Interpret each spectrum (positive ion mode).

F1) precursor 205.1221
weak: [55.055, 105.070 [C8H9+ (loss of C5H8O2)], 135.008, 144.992, 145.065, 164.079]
medium: [84.044, 84.960, 91.054 [C7H7+ (loss of C6H10O2)], 96.044, 98.060, 117.070 [C9H9+ (loss of C4H8O2)], 119.086 [C9H11+ (loss of C4H6O2)], 126.055, 131.085 [C10H11+ (loss of C3H6O2)], 139.059, 144.066, 163.003, 168.065, 177.091 [C11H13O2+ (loss of C2H4)], 205.122 [C13H17O2+ (precursor)]]
strong: [107.049 [C7H7O+ (loss of C6H10O)]]
very strong: [138.055, 159.117 [C12H15+ (loss of CH2O2)], 163.075 [C10H11O2+ (loss of C3H6)]]
ID: [M+H-H2O]+ of C13H18O3; probably 2-Hydroxyibuprofen, CC(C(=O)O)c1ccc(CC(C)(C)O)cc1 or a near isomer. Class: Phenylpropanoic acids. Retention time: 220 s.
Structure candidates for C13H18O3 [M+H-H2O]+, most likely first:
2-Hydroxyibuprofen, CC(C(=O)O)c1ccc(CC(C)(C)O)cc1: 24%
1-Hydroxyibuprofen, CC(C(=O)O)c1ccc(C(O)C(C)C)cc1: 3%
none of these: 73%

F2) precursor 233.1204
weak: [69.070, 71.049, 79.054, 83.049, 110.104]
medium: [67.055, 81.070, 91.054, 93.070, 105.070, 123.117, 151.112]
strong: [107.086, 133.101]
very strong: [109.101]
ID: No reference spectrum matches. Formula candidates: C11H21O3S+ (score 0.78, explains 95%). Assuming C11H21O3S+: fragments: 151.112 C10H15O+, 133.101 C10H13+, 123.117 C9H15+, 109.101 C8H13+, 107.086 C8H11+, 105.070 C8H9+, 93.070 C7H9+, 91.054 C7H7+, 83.049 C5H7O+, 81.070 C6H9+, 69.070 C5H9+, 67.055 C5H7+. Retention time: 221 s.

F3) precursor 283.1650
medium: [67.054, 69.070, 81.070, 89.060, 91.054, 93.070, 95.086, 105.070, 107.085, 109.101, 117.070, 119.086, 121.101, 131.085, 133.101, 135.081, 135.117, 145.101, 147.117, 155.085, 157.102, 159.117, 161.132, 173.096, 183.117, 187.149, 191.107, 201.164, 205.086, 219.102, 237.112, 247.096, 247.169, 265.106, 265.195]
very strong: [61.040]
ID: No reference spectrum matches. Formula candidates: C14H23N2O4+ (score 0.32, explains 86%). Low-mass fragments fit 161.132 C12H17+, 147.117 C11H15+, 145.101 C11H13+, 135.117 C10H15+, 135.081 C9H11O+, 133.101 C10H13+, 131.085 C10H11+, 121.101 C9H13+, 119.086 C9H11+, 117.070 C9H9+, 109.101 C8H13+, 107.085 C8H11+, 105.070 C8H9+, 95.086 C7H11+, 93.070 C7H9+, 91.054 C7H7+, 89.060 C4H9O2+, 81.070 C6H9+, 69.070 C5H9+, 67.054 C5H7+. Retention time: 222 s.

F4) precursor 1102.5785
weak: [149.133 [C11H17+], 199.021, 254.198, 284.208, 289.216, 296.208, 347.223 [C21H31O4+], 348.224, 489.248 [C27H37O8+]]
medium: [141.018 [C6H5O4+], 159.029 [C6H7O5+], 253.195 [C19H25+], 272.209, 283.206 [C20H27O+], 295.204 [C21H27O+], 313.215 [C21H29O2+], 314.219, 333.232, 349.237 [C21H33O4+], 350.241, 387.215 [C23H31O5+], 507.261, 563.244]
strong: [271.205 [C19H27O+], 332.230]
very strong: [331.226 [C21H31O3+]]
ID: C54H88NO22+; most likely C27H42O11 as [2M+NH4]+. No structure assigned. Another ion of the same compound would help confirm this. Retention time: 223 s.

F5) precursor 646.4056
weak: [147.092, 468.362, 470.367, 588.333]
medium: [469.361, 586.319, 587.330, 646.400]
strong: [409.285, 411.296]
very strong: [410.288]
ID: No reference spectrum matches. Formula candidates: C35H56N3O8+ (score 0.27, explains 81%). Retention time: 223 s.

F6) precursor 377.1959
medium: [67.055 [C5H7+], 81.070 [C6H9+], 93.070 [C7H9+], 95.085 [C7H11+], 105.070 [C8H9+], 109.065 [C7H9O+], 119.086 [C9H11+], 131.086 [C10H11+], 135.081 [C9H11O+], 145.101 [C11H13+], 147.081 [C10H11O+], 147.117 [C11H15+], 157.101 [C12H13+], 161.096 [C11H13O+], 165.091 [C10H13O2+], 171.117 [C13H15+], 173.096 [C12H13O+], 173.133 [C13H17+], 189.090 [C12H13O2+ (loss of C9H16O4)], 199.112 [C14H15O+ (loss of C7H14O5)], 201.128 [C14H17O+ (loss of C7H12O5)], 235.132 [C14H19O3+ (loss of C7H10O3)], 245.048, 263.128 [C15H19O4+ (loss of C6H10O2)], 295.169 [C20H23O2+ (loss of CH6O4)], 305.136, 341.173, 359.185 [C21H27O5+ (loss of H2O)]]
strong: [97.065 [C6H9O+], 107.086 [C8H11+], 109.101 [C8H13+], 123.081 [C8H11O+], 133.101 [C10H13+], 217.123 [C14H17O2+ (loss of C7H12O4)]]
very strong: [121.065 [C8H9O+], 377.195 [C21H29O6+ (precursor)]]
ID: C21H29O6+; most likely C21H28O6 as [M+H]+. No structure assigned. Retention time: 224 s.
Structure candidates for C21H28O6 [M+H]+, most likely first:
18-Oxocortisol, CC12CCC(=O)C=C1CCC1C2C(O)CC2(C=O)C1CCC2(O)C(=O)CO: 14%
CC12CC(C=O)C(=O)C=C1CCC1C2C(O)CC2(C)C1CCC2(O)C(=O)O: 14%
none of these: 72%

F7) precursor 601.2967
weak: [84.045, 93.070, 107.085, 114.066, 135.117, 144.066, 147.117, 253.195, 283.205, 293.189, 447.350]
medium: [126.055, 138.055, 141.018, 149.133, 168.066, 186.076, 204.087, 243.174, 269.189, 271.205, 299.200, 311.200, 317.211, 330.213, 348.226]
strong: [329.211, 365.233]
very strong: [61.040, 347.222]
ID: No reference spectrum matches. Formula candidates: C28H45N2O12+ (score 0.23, explains 97%). Low-mass fragments fit 168.066 C8H10NO3+, 149.133 C11H17+, 138.055 C7H8NO2+, 126.055 C6H8NO2+. Retention time: 225 s.

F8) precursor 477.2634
weak: [67.055 [C5H7+], 84.081 [C5H10N+], 107.085 [C8H11+]]
medium: [60.081 [C3H10N+], 61.040, 69.070 [C5H9+], 76.022 [C2H6NS+], 81.070 [C6H9+], 84.045 [C4H6NO+], 86.032, 95.086 [C7H11+], 109.101 [C8H13+], 118.032 [C4H8NOS+], 123.117 [C9H15+], 130.050 [C5H8NO3+], 130.086 [C6H12NO2+], 135.117 [C10H15+], 144.102 [C7H14NO2+], 146.027 [C5H8NO2S+], 151.112 [C10H15O+], 153.128 [C10H17O+], 164.038 [C5H10NO3S+], 169.122 [C10H17O2+], 205.123 [C13H17O2+], 211.060 [C10H11O5+], 223.169 [C14H23O2+], 253.143 [C14H21O4+], 254.147, 255.159 [C14H23O4+], 266.248 [C17H32NO+], 330.174 [C16H28NO4S+ (loss of C6H13NO3)], 372.184 [C18H30NO5S+ (loss of C4H11NO2)]]
strong: [122.027 [C3H8NO2S+], 175.039 [C10H7O3+], 477.262 [C22H41N2O7S+ (precursor)]]
very strong: [85.029 [C4H5O2+]]
ID: Ion formula probably C22H41N2O7S+. Retention time: 225 s.

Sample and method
Source: Homo sapiens
Instrument: Q Exactive
Sample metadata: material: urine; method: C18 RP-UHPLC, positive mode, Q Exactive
Study: IIN - Seed Urine Data
